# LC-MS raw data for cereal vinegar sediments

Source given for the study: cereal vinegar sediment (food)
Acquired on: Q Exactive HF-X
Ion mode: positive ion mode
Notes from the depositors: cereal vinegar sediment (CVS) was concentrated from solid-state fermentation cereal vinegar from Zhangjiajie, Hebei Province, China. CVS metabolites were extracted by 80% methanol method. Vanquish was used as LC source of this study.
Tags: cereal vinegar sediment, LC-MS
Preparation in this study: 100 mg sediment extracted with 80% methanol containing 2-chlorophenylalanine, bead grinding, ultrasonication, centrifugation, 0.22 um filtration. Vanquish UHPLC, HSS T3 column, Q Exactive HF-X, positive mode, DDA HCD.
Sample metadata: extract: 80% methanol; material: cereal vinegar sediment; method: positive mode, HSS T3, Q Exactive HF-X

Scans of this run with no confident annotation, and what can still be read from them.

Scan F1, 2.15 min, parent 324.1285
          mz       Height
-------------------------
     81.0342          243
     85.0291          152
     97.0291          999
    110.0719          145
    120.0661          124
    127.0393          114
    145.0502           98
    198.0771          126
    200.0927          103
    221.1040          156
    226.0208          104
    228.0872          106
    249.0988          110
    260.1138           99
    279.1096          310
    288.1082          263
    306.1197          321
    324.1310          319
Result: Likely formula C12H21NO9 ([M+H]+, ion C12H22NO9+).
Peak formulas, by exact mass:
81.0342 C5H5O+
85.0291 C4H5O2+
97.0291 C5H5O2+
120.0661 C4H10NO3+
127.0393 C6H7O3+ loss of C6H15NO6
145.0502 C6H9O4+ loss of C6H13NO5
198.0771 C9H12NO4+ loss of C3H10O5
200.0927 C9H14NO4+ loss of C3H8O5
226.0208 C5H8NO9+ loss of C7H14
228.0872 C10H14NO5+ loss of C2H8O4
249.0988 C10H17O7+ loss of C2H5NO2
260.1138 C11H18NO6+ loss of CH2O2 + H2O
279.1096 C11H19O8+ loss of CH3NO
288.1082 C12H18NO7+ loss of 2 H2O
306.1197 C12H20NO8+ loss of H2O
324.1310 C12H22NO9+ (precursor)

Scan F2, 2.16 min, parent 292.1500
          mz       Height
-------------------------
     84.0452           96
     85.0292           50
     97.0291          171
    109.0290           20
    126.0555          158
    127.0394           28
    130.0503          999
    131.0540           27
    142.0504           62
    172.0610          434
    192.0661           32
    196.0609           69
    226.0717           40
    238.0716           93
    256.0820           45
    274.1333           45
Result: Tentative composition C11H22N3O6+. Another ion of the same compound would help confirm this.
Peak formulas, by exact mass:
84.0452 C4H6NO+
85.0292 C4H5O2+
97.0291 C5H5O2+ loss of C6H17N3O4
126.0555 C6H8NO2+ loss of C5H14N2O4
130.0503 C5H8NO3+ loss of C6H14N2O3
142.0504 C6H8NO3+ loss of C5H14N2O3
172.0610 C7H10NO4+ loss of C4H12N2O2
196.0609 C9H10NO4+ loss of C2H12N2O2

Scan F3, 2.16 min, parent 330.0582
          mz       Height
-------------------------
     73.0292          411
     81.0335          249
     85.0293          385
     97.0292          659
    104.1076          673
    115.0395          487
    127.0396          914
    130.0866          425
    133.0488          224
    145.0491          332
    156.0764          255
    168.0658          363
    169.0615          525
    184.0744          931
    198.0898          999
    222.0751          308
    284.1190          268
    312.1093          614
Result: Low-mass fragments fit 169.0615 C7H9N2O3+, 168.0658 C8H10NO3+, 130.0866 C6H12NO2+, 127.0396 C6H7O3+, 115.0395 C5H7O3+, 104.1076 C5H14NO+, 97.0292 C5H5O2+, 85.0293 C4H5O2+, 81.0335 C5H5O+, 73.0292 C3H5O2+. Candidate ion formulas, none certain: C9H17NO10P+, score 0.50. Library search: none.

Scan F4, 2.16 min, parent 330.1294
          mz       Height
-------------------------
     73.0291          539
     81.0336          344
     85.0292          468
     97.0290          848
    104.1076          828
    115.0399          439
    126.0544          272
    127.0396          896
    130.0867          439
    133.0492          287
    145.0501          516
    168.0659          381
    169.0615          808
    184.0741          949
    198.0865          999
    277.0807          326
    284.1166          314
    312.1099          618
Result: Low-mass fragments fit 169.0615 C7H9N2O3+, 168.0659 C8H10NO3+, 145.0501 C6H9O4+, 130.0867 C6H12NO2+, 127.0396 C6H7O3+, 115.0399 C5H7O3+, 104.1076 C5H14NO+, 97.0290 C5H5O2+, 85.0292 C4H5O2+, 81.0336 C5H5O+, 73.0291 C3H5O2+. No formula scored well. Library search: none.

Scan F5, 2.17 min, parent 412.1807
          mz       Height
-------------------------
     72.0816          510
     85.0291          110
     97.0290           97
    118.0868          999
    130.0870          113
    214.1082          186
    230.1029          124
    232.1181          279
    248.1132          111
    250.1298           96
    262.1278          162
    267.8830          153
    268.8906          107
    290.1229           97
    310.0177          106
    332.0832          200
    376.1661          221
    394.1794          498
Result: Likely formula C16H29NO11 ([M+H]+, ion C16H30NO11+).
Peak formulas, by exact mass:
72.0816 C4H10N+
85.0291 C4H5O2+
97.0290 C5H5O2+
118.0868 C5H12NO2+
130.0870 C6H12NO2+
214.1082 C10H16NO4+ loss of C6H14O7
230.1029 C10H16NO5+ loss of C6H14O6
232.1181 C10H18NO5+ loss of C6H12O6
248.1132 C10H18NO6+ loss of C6H12O5
250.1298 C10H20NO6+ loss of C6H10O5

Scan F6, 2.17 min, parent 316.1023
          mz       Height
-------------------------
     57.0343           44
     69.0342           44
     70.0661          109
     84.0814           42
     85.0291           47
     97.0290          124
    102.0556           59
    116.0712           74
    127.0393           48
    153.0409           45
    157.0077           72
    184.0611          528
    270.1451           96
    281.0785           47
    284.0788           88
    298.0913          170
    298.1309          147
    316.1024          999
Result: Likely formula C13H17NO8 ([M+H]+, ion C13H18NO8+).
Peak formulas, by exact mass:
57.0343 C3H5O+
69.0342 C4H5O+
70.0661 C4H8N+
84.0814 C5H10N+
85.0291 C4H5O2+
97.0290 C5H5O2+
102.0556 C4H8NO2+
116.0712 C5H10NO2+
127.0393 C6H7O3+ loss of C7H11NO5
153.0409 C4H9O6+ loss of C9H9NO2
184.0611 C8H10NO4+ loss of C5H8O4
284.0788 C12H14NO7+ loss of CH4O
316.1024 C13H18NO8+ (precursor)

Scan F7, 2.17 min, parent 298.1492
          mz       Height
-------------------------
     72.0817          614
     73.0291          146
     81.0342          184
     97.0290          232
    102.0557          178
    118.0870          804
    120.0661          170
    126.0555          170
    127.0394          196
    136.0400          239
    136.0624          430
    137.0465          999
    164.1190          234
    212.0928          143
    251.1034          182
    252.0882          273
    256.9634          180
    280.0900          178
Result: Ion formula C11H24NO8+; adduct and structure open. Another ion of the same compound would help confirm this.
Peak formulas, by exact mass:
72.0817 C4H10N+
73.0291 C3H5O2+
81.0342 C5H5O+
97.0290 C5H5O2+
102.0557 C4H8NO2+ loss of C7H16O6
118.0870 C5H12NO2+ loss of C6H12O6
120.0661 C4H10NO3+ loss of C7H14O5
126.0555 C6H8NO2+ loss of C5H16O6
127.0394 C6H7O3+ loss of C5H17NO5
136.0400 C7H6NO2+ loss of C4H18O6
212.0928 C10H14NO4+ loss of CH10O4

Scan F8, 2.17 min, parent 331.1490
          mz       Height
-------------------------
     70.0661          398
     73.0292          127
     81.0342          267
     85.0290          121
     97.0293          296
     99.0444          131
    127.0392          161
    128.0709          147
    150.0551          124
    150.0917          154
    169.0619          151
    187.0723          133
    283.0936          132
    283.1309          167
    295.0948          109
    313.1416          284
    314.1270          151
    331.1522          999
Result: Precursor loses C8H13NO5 to 128.0709. Low-mass fragments fit 150.0917 C9H12NO+, 128.0709 C6H10NO2+, 127.0392 C6H7O3+, 99.0444 C5H7O2+, 97.0293 C5H5O2+, 85.0290 C4H5O2+, 81.0342 C5H5O+, 73.0292 C3H5O2+. No formula scored well. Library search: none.

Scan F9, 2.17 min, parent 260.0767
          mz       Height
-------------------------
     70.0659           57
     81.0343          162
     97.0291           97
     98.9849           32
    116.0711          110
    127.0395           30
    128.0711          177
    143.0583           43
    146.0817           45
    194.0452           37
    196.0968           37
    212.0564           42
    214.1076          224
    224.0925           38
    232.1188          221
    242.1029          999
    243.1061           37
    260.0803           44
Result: Tentative composition C10H14NO7+. Another ion of the same compound would help confirm this.

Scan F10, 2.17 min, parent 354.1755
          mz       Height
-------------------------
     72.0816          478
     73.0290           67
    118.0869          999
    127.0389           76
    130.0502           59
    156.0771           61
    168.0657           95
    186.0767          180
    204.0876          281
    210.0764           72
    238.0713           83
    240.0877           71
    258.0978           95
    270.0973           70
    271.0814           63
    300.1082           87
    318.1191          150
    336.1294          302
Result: Tentative composition C14H28NO9+.
Peak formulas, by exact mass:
72.0816 C4H10N+
73.0290 C3H5O2+
118.0869 C5H12NO2+
127.0389 C6H7O3+
130.0502 C5H8NO3+
168.0657 C8H10NO3+ loss of C6H18O6
186.0767 C8H12NO4+ loss of C6H16O5
204.0876 C8H14NO5+ loss of C6H14O4
238.0713 C11H12NO5+ loss of C3H16O4
240.0877 C11H14NO5+ loss of C3H14O4
258.0978 C11H16NO6+ loss of C3H12O3

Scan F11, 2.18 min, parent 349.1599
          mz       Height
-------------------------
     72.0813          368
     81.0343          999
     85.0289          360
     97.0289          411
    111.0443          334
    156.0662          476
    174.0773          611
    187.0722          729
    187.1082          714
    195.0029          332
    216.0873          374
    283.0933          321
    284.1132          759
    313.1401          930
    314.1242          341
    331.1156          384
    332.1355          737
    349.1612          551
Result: Precursor loses NH3 to 332.1355, H2O + NH3 to 314.1242, 2 H2O to 313.1401, C6H10O5 to 187.1082. Low-mass fragments fit 174.0773 C7H12NO4+, 156.0662 C7H10NO3+, 111.0443 C6H7O2+, 97.0289 C5H5O2+, 85.0289 C4H5O2+, 81.0343 C5H5O+, 72.0813 C4H10N+. No formula scored well. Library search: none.

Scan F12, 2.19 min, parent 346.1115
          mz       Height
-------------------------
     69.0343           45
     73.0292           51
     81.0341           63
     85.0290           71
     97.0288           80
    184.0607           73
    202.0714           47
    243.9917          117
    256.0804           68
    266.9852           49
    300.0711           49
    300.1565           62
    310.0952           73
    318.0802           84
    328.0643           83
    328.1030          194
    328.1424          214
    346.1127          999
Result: Tentative composition C12H21NNaO9+. Another ion of the same compound would help confirm this.
Peak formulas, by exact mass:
69.0343 C4H5O+
73.0292 C3H5O2+
81.0341 C5H5O+
85.0290 C4H5O2+
97.0288 C5H5O2+
184.0607 C8H10NO4+ loss of C4H11NaO5
202.0714 C8H12NO5+ loss of C4H9NaO4
256.0804 C9H15NNaO6+ loss of C3H6O3
300.0711 C10H15NNaO8+ loss of C2H6O
318.0802 C10H17NNaO9+ loss of C2H4
346.1127 C12H21NNaO9+ (precursor)

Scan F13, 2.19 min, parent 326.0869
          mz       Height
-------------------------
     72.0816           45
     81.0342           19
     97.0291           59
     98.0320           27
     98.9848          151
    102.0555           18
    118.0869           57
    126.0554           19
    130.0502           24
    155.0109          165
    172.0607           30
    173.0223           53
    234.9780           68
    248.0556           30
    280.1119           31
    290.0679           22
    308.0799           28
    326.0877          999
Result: Precursor loses 2 H2O to 290.0679. Low-mass fragments fit 130.0502 C5H8NO3+, 126.0554 C6H8NO2+, 118.0869 C5H12NO2+, 102.0555 C4H8NO2+, 97.0291 C5H5O2+, 81.0342 C5H5O+, 72.0816 C4H10N+. No formula scored well. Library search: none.

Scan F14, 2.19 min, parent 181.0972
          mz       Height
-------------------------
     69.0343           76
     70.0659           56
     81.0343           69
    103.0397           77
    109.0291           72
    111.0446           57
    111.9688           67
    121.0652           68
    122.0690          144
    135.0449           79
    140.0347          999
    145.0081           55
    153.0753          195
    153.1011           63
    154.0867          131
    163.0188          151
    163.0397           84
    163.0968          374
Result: Precursor loses HCN to 154.0867. Low-mass fragments fit 154.0867 C8H12NO2+, 121.0652 C8H9O+, 111.0446 C6H7O2+, 109.0291 C6H5O2+, 81.0343 C5H5O+, 70.0659 C4H8N+, 69.0343 C4H5O+. No formula scored well. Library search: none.

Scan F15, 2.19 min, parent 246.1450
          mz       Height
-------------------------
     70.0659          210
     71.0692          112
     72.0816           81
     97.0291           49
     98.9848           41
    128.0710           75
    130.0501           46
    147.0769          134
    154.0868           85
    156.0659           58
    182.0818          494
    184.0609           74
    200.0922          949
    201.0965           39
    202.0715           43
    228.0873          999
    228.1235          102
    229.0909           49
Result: Tentative composition C10H20N3O4+.
Peak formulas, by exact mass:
70.0659 C4H8N+ loss of C6H12N2O4
72.0816 C4H10N+ loss of C6H10N2O4
97.0291 C5H5O2+ loss of C5H15N3O2
128.0710 C6H10NO2+ loss of C4H10N2O2
130.0501 C5H8NO3+ loss of C5H12N2O
147.0769 C5H11N2O3+ loss of C5H9NO
154.0868 C8H12NO2+ loss of C2H8N2O2
156.0659 C7H10NO3+ loss of C3H10N2O
182.0818 C9H12NO3+ loss of CH8N2O
200.0922 C9H14NO4+ loss of CH6N2
Candidates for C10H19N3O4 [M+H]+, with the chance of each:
H-Val-Gln-OH, CC(C)C(N)C(=O)NC(CCC(N)=O)C(=O)O (0.10)
something else (0.90)

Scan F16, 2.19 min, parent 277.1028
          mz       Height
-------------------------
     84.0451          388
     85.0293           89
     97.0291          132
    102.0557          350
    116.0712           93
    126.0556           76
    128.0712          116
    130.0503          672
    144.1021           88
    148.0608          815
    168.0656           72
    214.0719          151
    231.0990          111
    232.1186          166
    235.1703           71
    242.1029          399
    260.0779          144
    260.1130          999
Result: Ion formula C10H17N2O7+; adduct and structure open. Class: Carboxylic acids and derivatives.
Peak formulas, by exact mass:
84.0451 C4H6NO+ loss of C6H11NO6
85.0293 C4H5O2+ loss of C6H12N2O5
97.0291 C5H5O2+ loss of C5H12N2O5
102.0557 C4H8NO2+ loss of C6H9NO5
116.0712 C5H10NO2+ loss of C5H7NO5
126.0556 C6H8NO2+ loss of C4H9NO5
128.0712 C6H10NO2+ loss of C4H7NO5
130.0503 C5H8NO3+ loss of C5H9NO4
144.1021 C7H14NO2+ loss of C3H3NO5
148.0608 C5H10NO4+ loss of C5H7NO3
168.0656 C8H10NO3+ loss of C2H7NO4
214.0719 C9H12NO5+ loss of CH5NO2
231.0990 C9H15N2O5+ loss of CH2O2
260.0779 C10H14NO7+ loss of NH3

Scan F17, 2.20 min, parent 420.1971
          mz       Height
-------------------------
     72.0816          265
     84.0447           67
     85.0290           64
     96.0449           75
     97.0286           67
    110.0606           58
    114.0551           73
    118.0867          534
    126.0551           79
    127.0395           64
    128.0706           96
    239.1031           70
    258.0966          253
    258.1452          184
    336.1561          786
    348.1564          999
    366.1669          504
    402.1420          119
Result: Precursor loses 3 H2O to 366.1669, C6H10O5 to 258.1452. Low-mass fragments fit 127.0395 C6H7O3+, 126.0551 C6H8NO2+, 118.0867 C5H12NO2+, 114.0551 C5H8NO2+, 110.0606 C6H8NO+, 97.0286 C5H5O2+, 96.0449 C5H6NO+, 85.0290 C4H5O2+, 84.0447 C4H6NO+, 72.0816 C4H10N+. Candidate ion formulas, none certain: C17H30N3O9+, score 0.49. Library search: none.

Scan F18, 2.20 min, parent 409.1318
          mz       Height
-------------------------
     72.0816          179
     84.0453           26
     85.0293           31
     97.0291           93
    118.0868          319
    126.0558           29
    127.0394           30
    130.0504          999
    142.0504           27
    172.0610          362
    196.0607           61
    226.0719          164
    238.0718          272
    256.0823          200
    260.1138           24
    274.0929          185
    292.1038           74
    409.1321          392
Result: Low-mass fragments fit 130.0504 C5H8NO3+, 118.0868 C5H12NO2+, 97.0291 C5H5O2+, 72.0816 C4H10N+. No formula scored well. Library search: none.

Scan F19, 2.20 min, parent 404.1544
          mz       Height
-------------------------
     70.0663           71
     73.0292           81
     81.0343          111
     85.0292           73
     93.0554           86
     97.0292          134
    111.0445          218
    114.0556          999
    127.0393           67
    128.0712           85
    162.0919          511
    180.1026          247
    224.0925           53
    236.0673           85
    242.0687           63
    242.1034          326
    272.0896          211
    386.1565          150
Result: Tentative composition C17H26NO10+.
Peak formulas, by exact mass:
70.0663 C4H8N+
73.0292 C3H5O2+
81.0343 C5H5O+
85.0292 C4H5O2+
93.0554 C3H9O3+
97.0292 C5H5O2+
111.0445 C6H7O2+
114.0556 C5H8NO2+
127.0393 C6H7O3+
128.0712 C6H10NO2+
162.0919 C10H12NO+
180.1026 C10H14NO2+
224.0925 C11H14NO4+ loss of C6H12O6
242.1034 C11H16NO5+ loss of C6H10O5
272.0896 C12H16O7+•

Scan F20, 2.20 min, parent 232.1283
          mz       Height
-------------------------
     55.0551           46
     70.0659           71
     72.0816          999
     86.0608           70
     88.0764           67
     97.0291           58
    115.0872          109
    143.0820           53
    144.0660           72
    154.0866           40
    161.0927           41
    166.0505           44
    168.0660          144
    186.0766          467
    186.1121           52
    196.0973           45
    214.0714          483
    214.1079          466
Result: Low-mass fragments fit 144.0660 C6H10NO3+, 143.0820 C6H11N2O2+, 115.0872 C5H11N2O+, 97.0291 C5H5O2+, 88.0764 C4H10NO+, 86.0608 C4H8NO+, 72.0816 C4H10N+, 70.0659 C4H8N+. No formula scored well. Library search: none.

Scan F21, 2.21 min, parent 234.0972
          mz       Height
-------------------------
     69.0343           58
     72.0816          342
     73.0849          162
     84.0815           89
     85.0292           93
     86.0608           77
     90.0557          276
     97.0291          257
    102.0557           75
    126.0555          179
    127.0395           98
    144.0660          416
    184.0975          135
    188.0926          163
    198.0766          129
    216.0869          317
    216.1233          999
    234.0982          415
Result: Ion formula C9H16NO6+; adduct and structure open.
Peak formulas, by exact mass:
69.0343 C4H5O+ loss of C5H11NO5
72.0816 C4H10N+ loss of C5H6O6
84.0815 C5H10N+ loss of C4H6O6
85.0292 C4H5O2+ loss of C5H11NO4
86.0608 C4H8NO+ loss of C5H8O5
90.0557 C3H8NO2+ loss of C6H8O4
97.0291 C5H5O2+ loss of C4H11NO4
102.0557 C4H8NO2+ loss of C5H8O4
126.0555 C6H8NO2+ loss of C3H8O4
127.0395 C6H7O3+ loss of C3H9NO3
144.0660 C6H10NO3+ loss of C3H6O3
188.0926 C8H14NO4+ loss of CH2O2
198.0766 C9H12NO4+ loss of 2 H2O
216.0869 C9H14NO5+ loss of H2O
234.0982 C9H16NO6+ (precursor)

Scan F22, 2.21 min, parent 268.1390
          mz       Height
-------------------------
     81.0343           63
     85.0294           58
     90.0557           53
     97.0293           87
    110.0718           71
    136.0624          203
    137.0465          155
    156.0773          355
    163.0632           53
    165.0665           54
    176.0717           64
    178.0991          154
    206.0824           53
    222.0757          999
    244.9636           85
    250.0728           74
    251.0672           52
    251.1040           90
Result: Ion formula C10H22NO7+; adduct and structure open. Another ion of the same compound would help confirm this.

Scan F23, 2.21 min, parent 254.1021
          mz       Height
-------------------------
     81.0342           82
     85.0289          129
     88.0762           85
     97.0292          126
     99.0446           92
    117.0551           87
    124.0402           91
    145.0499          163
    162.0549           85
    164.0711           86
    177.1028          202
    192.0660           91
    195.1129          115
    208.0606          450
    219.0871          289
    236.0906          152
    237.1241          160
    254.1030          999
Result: Tentative composition C12H16NO5+.
Peak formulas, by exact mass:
81.0342 C5H5O+ loss of C7H11NO4
85.0289 C4H5O2+ loss of C8H11NO3
88.0762 C4H10NO+ loss of C8H6O4
97.0292 C5H5O2+ loss of C7H11NO3
99.0446 C5H7O2+ loss of C7H9NO3
117.0551 C5H9O3+ loss of C7H7NO2
124.0402 C6H6NO2+ loss of C6H10O3
145.0499 C6H9O4+ loss of C6H7NO
162.0549 C9H8NO2+ loss of C3H8O3
164.0711 C9H10NO2+ loss of C3H6O3
192.0660 C10H10NO3+ loss of C2H6O2
208.0606 C10H10NO4+ loss of C2H6O
254.1030 C12H16NO5+ (precursor)

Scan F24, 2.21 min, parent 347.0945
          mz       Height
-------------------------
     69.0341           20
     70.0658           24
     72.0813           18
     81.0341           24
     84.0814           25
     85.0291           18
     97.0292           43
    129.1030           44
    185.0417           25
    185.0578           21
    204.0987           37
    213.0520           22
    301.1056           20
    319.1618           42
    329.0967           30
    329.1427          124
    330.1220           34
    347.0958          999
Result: Precursor loses C6H10O5 to 185.0417. Low-mass fragments fit 129.1030 C6H13N2O+, 97.0292 C5H5O2+, 85.0291 C4H5O2+, 84.0814 C5H10N+, 81.0341 C5H5O+, 72.0813 C4H10N+, 70.0658 C4H8N+, 69.0341 C4H5O+. No formula scored well. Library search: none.

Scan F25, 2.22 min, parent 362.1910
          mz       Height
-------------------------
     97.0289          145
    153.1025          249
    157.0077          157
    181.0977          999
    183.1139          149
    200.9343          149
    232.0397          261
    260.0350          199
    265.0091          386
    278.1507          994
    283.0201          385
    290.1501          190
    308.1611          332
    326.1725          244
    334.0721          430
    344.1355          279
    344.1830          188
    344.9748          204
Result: Precursor loses H2O to 344.1830, 2 H2O to 326.1725, 3 H2O to 308.1611. Low-mass fragments fit 153.1025 C8H13N2O+, 97.0289 C5H5O2+. No formula scored well. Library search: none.
